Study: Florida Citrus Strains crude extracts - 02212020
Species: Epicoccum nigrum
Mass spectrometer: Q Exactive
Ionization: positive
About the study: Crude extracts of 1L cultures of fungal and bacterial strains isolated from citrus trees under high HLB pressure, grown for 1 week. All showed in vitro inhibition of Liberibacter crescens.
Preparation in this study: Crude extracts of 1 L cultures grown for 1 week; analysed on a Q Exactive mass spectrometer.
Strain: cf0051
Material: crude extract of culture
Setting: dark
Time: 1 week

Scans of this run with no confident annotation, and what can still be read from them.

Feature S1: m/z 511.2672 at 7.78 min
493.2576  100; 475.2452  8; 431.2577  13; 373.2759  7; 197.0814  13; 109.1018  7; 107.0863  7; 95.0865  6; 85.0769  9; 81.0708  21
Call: Formula candidates: C25H39N2O9+ (86% of fragment height). Top candidate: [M+H]+ of C25H38N2O9. Under C25H39N2O9+: assigned ions: 493.2576 C25H37N2O8+, 475.2452 C25H35N2O7+, 431.2577 C24H35N2O5+, 373.2759 C24H37O3+, 197.0814 C10H13O4+, 109.1018 C8H13+, 107.0863 C8H11+, 95.0865 C7H11+, 85.0769 C4H9N2+, 81.0708 C6H9+. Precursor loses H2O to 493.2576.

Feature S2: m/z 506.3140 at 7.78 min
465.2998  32; 425.2690  51; 261.1705  12 C13H25O5+; 239.0708  11 C15H11O3+; 229.1441  21 C12H21O4+; 173.1544  51 C10H21O2+; 147.1022  100 C7H15O3+; 119.1074  17 C6H15O2+; 87.0813  34 C5H11O+; 87.0450  12 C4H7O2+
Call: Ion formula probably C28H44NO7+. Estimated probability 0.63.

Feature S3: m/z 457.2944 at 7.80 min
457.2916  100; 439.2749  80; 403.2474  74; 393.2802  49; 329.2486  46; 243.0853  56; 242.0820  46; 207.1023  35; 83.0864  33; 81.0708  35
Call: Small ions: 83.0864 C6H11+, 81.0708 C6H9+.

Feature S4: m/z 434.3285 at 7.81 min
417.3008  32 C26H41O4+ (NH3 lost); 416.2233  74; 399.2891  44; 258.0769  46; 248.0562  100; 216.0664  51; 189.1646  82 C14H21+; 173.1331  45 C13H17+; 134.0606  25 C8H8NO+; 81.0708  24 C6H9+
Call: Ion formula probably C26H44NO4+. Estimated probability 0.87.
Ranked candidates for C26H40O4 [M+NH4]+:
Methandriol dipropionate, CCC(=O)OC1CCC2(C)C(=CCC3C2CCC2(C)C3CCC2(C)OC(=O)CC)C1 (22%)
other (78%)

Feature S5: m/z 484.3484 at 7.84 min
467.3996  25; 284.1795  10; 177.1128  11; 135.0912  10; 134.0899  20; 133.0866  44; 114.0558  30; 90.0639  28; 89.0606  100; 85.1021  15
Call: Formula candidates: C23H50NO9+ (54% of fragment height). Small ions: 133.0866 C6H13O3+, 114.0558 C5H8NO2+, 89.0606 C4H9O2+, 85.1021 C6H13+. Commonly read as 133.0866 (polyethylene glycol unit), 89.0606 (polyethylene glycol unit), though other structures fit.

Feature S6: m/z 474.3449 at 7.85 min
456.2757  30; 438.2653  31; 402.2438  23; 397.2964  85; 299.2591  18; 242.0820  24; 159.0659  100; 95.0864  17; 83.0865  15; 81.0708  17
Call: Small ions: 95.0864 C7H11+, 83.0865 C6H11+, 81.0708 C6H9+.

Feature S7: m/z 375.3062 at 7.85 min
375.3062  100 C28H39+ (precursor); 251.1804  13 C19H23+; 250.1724  15 C19H22+•; 249.1647  30 C19H21+; 235.1493  7 C18H19+; 209.1336  8 C16H17+; 157.1020  13 C12H13+; 155.0862  7 C12H11+; 95.0863  7 C7H11+; 83.0865  14 C6H11+
Call: Ion formula probably C28H39+. A better scan would help confirm this. Estimated probability 0.82.

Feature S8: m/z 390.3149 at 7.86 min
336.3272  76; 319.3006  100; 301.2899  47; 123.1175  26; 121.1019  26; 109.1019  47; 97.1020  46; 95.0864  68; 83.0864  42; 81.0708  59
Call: Small ions: 123.1175 C9H15+, 121.1019 C9H13+, 109.1019 C8H13+, 97.1020 C7H13+, 95.0864 C7H11+, 83.0864 C6H11+, 81.0708 C6H9+.

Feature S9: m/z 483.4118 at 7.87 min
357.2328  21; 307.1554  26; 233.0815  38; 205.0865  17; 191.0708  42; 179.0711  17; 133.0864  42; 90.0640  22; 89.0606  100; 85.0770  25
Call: Small ions: 133.0864 C6H13O3+, 89.0606 C4H9O2+, 85.0770 C4H9N2+. Commonly read as 133.0864 (polyethylene glycol unit), 89.0606 (polyethylene glycol unit), though other structures fit.

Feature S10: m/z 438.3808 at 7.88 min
421.3547  24 C23H49O6+ (NH3 lost); 420.2490  11; 239.1501  33 C10H23O6+; 177.1128  12; 133.0866  54; 95.0864  10 C7H11+; 89.0606  100; 85.1022  20 C6H13+; 83.0864  10 C6H11+; 81.0708  11 C6H9+
Call: C23H52NO6+; most likely C23H48O6 as [M+NH4]+. No structure assigned. Likely class: Organooxygen compounds. Estimated probability 0.81.
Ranked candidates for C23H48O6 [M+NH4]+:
2-[2-[2-[2-(2-tridecoxyethoxy)ethoxy]ethoxy]ethoxy]ethanol, CCCCCCCCCCCCCOCCOCCOCCOCCOCCO (37%)
other (63%)

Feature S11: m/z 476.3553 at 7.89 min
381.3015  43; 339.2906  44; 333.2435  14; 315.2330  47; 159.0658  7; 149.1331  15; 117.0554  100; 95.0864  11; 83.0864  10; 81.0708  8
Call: Small ions: 149.1331 C11H17+, 117.0554 C5H9O3+, 95.0864 C7H11+, 83.0864 C6H11+, 81.0708 C6H9+.

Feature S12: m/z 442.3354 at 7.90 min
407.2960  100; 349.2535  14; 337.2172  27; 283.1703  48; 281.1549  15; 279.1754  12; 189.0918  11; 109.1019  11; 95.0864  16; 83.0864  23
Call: Small ions: 109.1019 C8H13+, 95.0864 C7H11+, 83.0864 C6H11+.

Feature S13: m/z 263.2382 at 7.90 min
263.2379  100 C18H31O+ (precursor); 245.2273  49 C18H29+ (H2O lost); 161.1331  14 C12H17+; 147.1175  15 C11H15+; 123.1175  19 C9H15+; 121.1020  15 C9H13+; 109.1020  40 C8H13+; 95.0864  55 C7H11+; 93.0708  14 C7H9+; 81.0708  50 C6H9+
Call: Composition C18H31O+; not identified further. Likely class: Fatty Acyls. Estimated probability 1.00.

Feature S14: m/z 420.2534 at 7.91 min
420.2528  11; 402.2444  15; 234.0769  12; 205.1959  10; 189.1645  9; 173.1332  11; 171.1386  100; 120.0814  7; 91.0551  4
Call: Formula candidates: C27H34NO3+ (94% of fragment height). Under C27H34NO3+: assigned ions: 402.2444 C27H32NO2+, 205.1959 C15H25+, 189.1645 C14H21+, 173.1332 C13H17+, 171.1386 C10H19O2+, 120.0814 C8H10N+, 91.0551 C7H7+. Precursor loses H2O to 402.2444.

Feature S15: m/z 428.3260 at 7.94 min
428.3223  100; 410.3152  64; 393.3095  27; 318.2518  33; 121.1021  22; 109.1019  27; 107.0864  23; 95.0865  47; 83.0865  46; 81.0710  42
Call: Formula candidates: C24H43N3NaO2+ (70% of fragment height). Precursor loses H2O to 410.3152. Small ions: 121.1021 C9H13+, 109.1019 C8H13+, 107.0864 C8H11+, 95.0865 C7H11+, 83.0865 C6H11+.
